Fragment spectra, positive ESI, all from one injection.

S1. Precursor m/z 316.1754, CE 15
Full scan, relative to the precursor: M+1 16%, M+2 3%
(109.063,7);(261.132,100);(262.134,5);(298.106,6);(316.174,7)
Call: Best ion formula, uncertain: C15H26NO6+. Confidence 0.74. Retention time: 2.1 min.
Assigned peaks: 316.174: C15H26NO6+ precursor; 261.132: C12H21O6+ (C3H5N lost)

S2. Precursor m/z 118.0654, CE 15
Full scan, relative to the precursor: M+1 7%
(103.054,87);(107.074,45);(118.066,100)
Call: Composition C8H8N+; not identified further. Possibly formed in the source. Retention time: 2.1 min.

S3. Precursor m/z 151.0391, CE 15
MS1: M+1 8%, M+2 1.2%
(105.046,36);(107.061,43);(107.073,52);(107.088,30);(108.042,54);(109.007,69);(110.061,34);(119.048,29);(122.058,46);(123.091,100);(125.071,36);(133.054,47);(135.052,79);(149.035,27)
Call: Composition C8H7O3+; not identified further. This scan alone may not settle the call. Much of the strong signal is not assigned to this ion. Retention time: 2.1 min.

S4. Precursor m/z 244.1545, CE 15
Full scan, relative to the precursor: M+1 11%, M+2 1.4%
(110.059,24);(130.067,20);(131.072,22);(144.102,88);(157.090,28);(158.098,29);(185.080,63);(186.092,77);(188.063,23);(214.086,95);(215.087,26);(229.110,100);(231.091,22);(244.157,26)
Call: Best ion formula, uncertain: C12H22NO4+. This scan alone may not settle the call. Much of the strong signal is not assigned to this ion. Retention time: 2.1 min.

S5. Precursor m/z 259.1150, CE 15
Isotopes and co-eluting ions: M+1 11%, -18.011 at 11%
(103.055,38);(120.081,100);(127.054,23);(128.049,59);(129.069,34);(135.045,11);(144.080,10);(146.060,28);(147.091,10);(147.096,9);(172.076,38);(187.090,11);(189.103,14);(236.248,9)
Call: Fragments with one fitting formula: 120.081 C8H10N+, 103.055 C8H7+. Commonly read as 120.081 (phenylalanine immonium), though other structures fit. No confident formula. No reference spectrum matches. Retention time: 2.2 min.

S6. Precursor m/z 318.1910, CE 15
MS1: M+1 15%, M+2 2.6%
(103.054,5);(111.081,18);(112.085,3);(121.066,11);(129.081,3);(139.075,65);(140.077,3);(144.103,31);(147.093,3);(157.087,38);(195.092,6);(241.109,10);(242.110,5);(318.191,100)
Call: Likely the lipid CAR 8:1;O2 (C15H27NO6, [M+H]+). Confidence 0.76. Retention time: 2.2 min.
Assigned peaks: 318.191: C15H28NO6+ precursor; 241.109: C12H17O5+ (C3H11NO lost); 157.087: C8H13O3+; 144.103: C7H14NO2+; 139.075: C8H11O2+; 121.066: C8H9O+; 111.081: C7H11O+; 103.054: C8H7+

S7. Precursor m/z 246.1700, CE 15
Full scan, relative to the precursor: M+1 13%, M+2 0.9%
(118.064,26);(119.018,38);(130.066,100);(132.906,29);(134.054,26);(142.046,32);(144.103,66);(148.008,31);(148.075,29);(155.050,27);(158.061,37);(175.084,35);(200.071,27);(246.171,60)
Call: Best ion formula, uncertain: C12H24NO4+. This scan alone may not settle the call. Much of the strong signal is not assigned to this ion. Retention time: 2.3 min.

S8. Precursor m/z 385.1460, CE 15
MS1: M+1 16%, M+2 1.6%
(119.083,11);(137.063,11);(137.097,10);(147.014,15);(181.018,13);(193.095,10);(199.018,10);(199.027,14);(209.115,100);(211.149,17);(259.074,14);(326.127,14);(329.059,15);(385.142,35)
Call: Best ion formula, uncertain: C16H26NaO9+. This scan alone may not settle the call. Confidence 0.80. Retention time: 2.3 min.
Assigned peaks: 209.115: C10H18NaO3+; 137.097: C9H13O+

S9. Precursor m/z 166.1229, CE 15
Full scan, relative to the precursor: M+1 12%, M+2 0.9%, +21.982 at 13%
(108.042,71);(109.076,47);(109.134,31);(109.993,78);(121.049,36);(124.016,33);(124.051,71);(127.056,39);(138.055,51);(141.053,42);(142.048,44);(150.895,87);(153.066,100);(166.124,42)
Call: Best ion formula, uncertain: C10H16NO+. This scan alone may not settle the call. Much of the strong signal is not assigned to this ion. Retention time: 2.3 min.

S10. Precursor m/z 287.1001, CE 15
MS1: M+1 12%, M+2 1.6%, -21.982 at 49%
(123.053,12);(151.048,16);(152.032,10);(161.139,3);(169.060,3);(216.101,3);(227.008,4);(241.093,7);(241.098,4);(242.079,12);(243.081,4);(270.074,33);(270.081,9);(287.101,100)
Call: [M+Na]+ of C13H16N2O4; best candidate, uncertain: Phenylacetylglutamine, NC(=O)CCC(NC(=O)Cc1ccccc1)C(=O)O. Class: Carboxylic acids and derivatives. Confidence 0.57. Retention time: 2.3 min.
Ranked candidates for C13H16N2O4 [M+Na]+: Phenylacetylglutamine, NC(=O)CCC(NC(=O)Cc1ccccc1)C(=O)O (57%); none of these (43%)
Assigned peaks: 287.101: C13H16N2NaO4+ precursor; 270.074: C13H13NNaO4+ (NH3 lost); 242.079: C12H13NNaO3+ (CH3NO lost); 169.060: C7H9N2O3+; 152.032: C5H7NNaO3+; 151.048: C5H8N2NaO2+; 123.053: C4H8N2NaO+

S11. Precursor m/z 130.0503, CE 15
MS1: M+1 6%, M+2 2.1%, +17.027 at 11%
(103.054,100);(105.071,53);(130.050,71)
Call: Best ion formula, uncertain: C5H8NO3+. Possibly formed in the source. Much of the strong signal is not assigned to this ion. Retention time: 2.3 min.

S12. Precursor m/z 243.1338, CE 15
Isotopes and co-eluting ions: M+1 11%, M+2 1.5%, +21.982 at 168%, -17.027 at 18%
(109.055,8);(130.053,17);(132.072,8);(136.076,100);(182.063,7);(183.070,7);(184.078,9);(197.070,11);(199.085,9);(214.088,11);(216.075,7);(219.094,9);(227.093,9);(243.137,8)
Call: Best ion formula, uncertain: C11H19N2O4+. Confidence 0.58. Retention time: 2.4 min.
Assigned peaks: 136.076: C8H10NO+

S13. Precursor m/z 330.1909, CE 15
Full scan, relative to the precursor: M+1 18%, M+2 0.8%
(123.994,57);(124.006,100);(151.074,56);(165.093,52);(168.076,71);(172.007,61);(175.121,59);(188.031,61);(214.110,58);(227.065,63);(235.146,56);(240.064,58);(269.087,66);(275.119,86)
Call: Composition C16H28NO6+; not identified further. This scan alone may not settle the call. Much of the strong signal is not assigned to this ion. Retention time: 2.4 min.

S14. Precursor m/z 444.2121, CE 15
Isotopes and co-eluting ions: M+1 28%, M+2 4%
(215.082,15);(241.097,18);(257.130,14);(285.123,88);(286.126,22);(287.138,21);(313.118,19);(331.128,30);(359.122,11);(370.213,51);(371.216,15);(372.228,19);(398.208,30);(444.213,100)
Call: Best ion formula, uncertain: C23H30N3O6+. Confidence 0.63. Retention time: 2.4 min.
Assigned peaks: 444.213: C23H30N3O6+ precursor; 398.208: C22H28N3O4+ (CH2O2 lost); 372.228: C21H30N3O3+ (C2O3 lost); 370.213: C21H28N3O3+ (C2H2O3 lost); 359.122: C18H19N2O6+ (C5H11N lost); 331.128: C17H19N2O5+; 313.118: C17H17N2O4+; 287.138: C16H19N2O3+; 285.123: C16H17N2O3+; 257.130: C15H17N2O2+; 241.097: C14H13N2O2+; 215.082: C12H11N2O2+

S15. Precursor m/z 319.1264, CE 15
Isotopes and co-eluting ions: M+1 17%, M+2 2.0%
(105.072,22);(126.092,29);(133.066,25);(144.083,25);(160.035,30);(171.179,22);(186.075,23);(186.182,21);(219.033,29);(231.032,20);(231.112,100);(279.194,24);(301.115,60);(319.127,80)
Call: C14H20N2NaO5+; most likely C14H20N2O5 as [M+Na]+. No structure assigned. This scan alone may not settle the call. Confidence 0.89. Retention time: 2.4 min.
Ranked candidates for C14H20N2O5 [M+Na]+: CC(=O)NC(CCCCn1c(C=O)ccc1CO)C(=O)O (in silico) (18%); CC=CC1CC(C(=O)O)N2C(=O)CC(O)C(NC(C)=O)C12 (6%); none of these (76%)
Assigned peaks: 319.127: C14H20N2NaO5+ precursor; 301.115: C14H18N2NaO4+ (H2O lost); 133.066: C9H9O+; 126.092: C7H12NO+

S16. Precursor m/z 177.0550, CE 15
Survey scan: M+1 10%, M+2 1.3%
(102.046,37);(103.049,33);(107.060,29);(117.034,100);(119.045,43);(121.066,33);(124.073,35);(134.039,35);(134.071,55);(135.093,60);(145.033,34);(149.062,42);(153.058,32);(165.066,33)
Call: Best ion formula, uncertain: C10H9O3+. Much of the strong signal is not assigned to this ion. Retention time: 2.4 min.

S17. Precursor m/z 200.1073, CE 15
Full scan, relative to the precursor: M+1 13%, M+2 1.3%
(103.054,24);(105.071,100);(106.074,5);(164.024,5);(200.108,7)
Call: Best ion formula, uncertain: C13H14NO+. This scan alone may not settle the call. Confidence 0.87. Retention time: 2.5 min.
Assigned peaks: 200.108: C13H14NO+ precursor; 105.071: C8H9+ (C5H5NO lost); 103.054: C8H7+ (C5H7NO lost)

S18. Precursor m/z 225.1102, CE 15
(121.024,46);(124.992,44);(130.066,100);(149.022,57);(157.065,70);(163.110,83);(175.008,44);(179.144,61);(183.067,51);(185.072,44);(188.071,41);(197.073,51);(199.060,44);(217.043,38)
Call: Fragments with one fitting formula: 130.066 C9H8N+. Commonly read as 130.066 (indole methylene), though other structures fit. No confident formula. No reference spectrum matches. Retention time: 2.5 min.

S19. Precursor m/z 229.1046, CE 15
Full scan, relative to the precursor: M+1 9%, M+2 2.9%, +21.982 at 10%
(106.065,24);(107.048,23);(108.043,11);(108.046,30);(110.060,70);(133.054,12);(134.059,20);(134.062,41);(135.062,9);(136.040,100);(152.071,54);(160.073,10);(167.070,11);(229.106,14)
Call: Fragments with one fitting formula: 106.065 C7H8N+. No confident formula. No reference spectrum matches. Retention time: 2.5 min.

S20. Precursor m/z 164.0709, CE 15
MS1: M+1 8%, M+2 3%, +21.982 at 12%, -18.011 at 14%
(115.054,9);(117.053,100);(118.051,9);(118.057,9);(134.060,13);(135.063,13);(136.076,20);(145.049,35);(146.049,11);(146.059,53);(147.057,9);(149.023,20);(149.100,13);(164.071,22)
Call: Best ion formula, uncertain: C9H10NO2+. Much of the strong signal is not assigned to this ion. Retention time: 2.5 min.

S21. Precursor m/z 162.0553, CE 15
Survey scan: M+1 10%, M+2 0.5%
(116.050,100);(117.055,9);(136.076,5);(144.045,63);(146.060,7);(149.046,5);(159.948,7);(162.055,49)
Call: C9H8NO2+; most likely C9H7NO2 as [M+H]+. No structure assigned. This scan alone may not settle the call. Confidence 0.92. Retention time: 2.5 min.
Ranked candidates for C9H7NO2 [M+H]+: 2,8-Quinolinediol, O=c1ccc2cccc(O)c2[nH]1 (26%); 3-hydroxy-1H-quinolin-2-one, O=c1[nH]c2ccccc2cc1O (7%); 2,4-Quinolinediol, Oc1cc(O)c2ccccc2n1 (4%); none of these (63%)
Assigned peaks: 162.055: C9H8NO2+ precursor; 144.045: C9H6NO+ (H2O lost); 116.050: C8H6N+ (CH2O2 lost)

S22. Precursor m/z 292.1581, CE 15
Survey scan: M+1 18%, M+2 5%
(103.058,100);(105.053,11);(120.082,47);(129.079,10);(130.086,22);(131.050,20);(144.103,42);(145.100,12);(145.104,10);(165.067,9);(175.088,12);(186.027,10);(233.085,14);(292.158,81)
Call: Losses from the precursor: C3H9N to 233.085. Candidate ion formulas, none certain: C13H26NO4S+ 0.77. If right, neutral C13H25NO4S, [M+H]+. Assuming C13H26NO4S+: fragments: 233.085 C10H17O4S+, 144.103 C7H14NO2+, 131.050 C9H7O+, 130.086 C6H12NO2+, 120.082 C8H10N+, 103.058 C5H11S+. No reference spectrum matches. Retention time: 2.6 min.

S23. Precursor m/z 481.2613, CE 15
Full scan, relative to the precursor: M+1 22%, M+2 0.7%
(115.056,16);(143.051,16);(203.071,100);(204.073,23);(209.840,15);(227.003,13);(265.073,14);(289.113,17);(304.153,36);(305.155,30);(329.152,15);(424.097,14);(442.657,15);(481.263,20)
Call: Best ion formula, uncertain: C20H42NaO11+. Another ion of the same compound would help confirm this. Much of the strong signal is not assigned to this ion. Retention time: 2.6 min.

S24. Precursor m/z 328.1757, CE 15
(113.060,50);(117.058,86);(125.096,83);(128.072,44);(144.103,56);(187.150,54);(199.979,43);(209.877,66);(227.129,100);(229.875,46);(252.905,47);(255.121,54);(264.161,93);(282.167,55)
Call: Best ion formula, uncertain: C16H26NO6+. Retention time: 2.6 min.

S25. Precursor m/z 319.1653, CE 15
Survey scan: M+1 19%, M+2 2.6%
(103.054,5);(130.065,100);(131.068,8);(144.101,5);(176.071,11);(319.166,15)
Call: [M+H]+ of C17H22N2O4; best candidate, uncertain: C[N+](C)(C)CC(CC(=O)[O-])OC(=O)Cc1c[nH]c2ccccc12. Confidence 0.61. Retention time: 2.7 min.
Ranked candidates for C17H22N2O4 [M+H]+: C[N+](C)(C)CC(CC(=O)[O-])OC(=O)Cc1c[nH]c2ccccc12 (61%); none of these (39%)
Assigned peaks: 319.166: C17H23N2O4+ precursor; 176.071: C10H10NO2+; 144.101: C7H14NO2+; 130.065: C9H8N+; 103.054: C8H7+

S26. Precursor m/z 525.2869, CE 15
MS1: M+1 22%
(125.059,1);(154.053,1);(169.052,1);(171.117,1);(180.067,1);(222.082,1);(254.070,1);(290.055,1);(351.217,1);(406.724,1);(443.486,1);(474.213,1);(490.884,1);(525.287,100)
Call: Composition C22H46NaO12+; not identified further. Another ion of the same compound would help confirm this. Retention time: 2.7 min.

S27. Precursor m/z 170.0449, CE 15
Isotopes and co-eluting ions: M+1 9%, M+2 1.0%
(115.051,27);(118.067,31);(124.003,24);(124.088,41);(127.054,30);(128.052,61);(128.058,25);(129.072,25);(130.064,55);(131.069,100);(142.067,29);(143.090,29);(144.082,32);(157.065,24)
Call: Best ion formula, uncertain: C7H8NO4+. This scan alone may not settle the call. Much of the strong signal is not assigned to this ion. Retention time: 2.7 min.

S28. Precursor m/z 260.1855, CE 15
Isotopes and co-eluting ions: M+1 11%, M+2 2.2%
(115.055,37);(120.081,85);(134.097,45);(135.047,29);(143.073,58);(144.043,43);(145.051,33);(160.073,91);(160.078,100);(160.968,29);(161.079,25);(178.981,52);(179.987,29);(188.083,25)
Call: No confident formula. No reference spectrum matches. Retention time: 2.8 min.

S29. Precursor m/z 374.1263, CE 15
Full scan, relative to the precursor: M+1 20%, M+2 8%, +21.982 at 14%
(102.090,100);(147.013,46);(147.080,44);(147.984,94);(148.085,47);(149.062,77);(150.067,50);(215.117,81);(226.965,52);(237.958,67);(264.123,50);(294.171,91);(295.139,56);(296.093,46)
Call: C16H24NO7S+; most likely C16H23NO7S as [M+H]+. No structure assigned. This scan alone may not settle the call. Confidence 0.90. Retention time: 2.8 min.
Ranked candidates for C16H23NO7S [M+H]+: O=C(CCCCc1ccc(O)c(OS(=O)(=O)O)c1)N1CCC(O)CC1 (25%); none of these (75%)
Assigned peaks: 294.171: C16H24NO4+ (SO3 lost); 264.123: C14H18NO4+; 149.062: C6H13O2S+; 147.080: C10H11O+; 102.090: C5H12NO+

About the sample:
MS platform: Waters SYNAPT G2-S
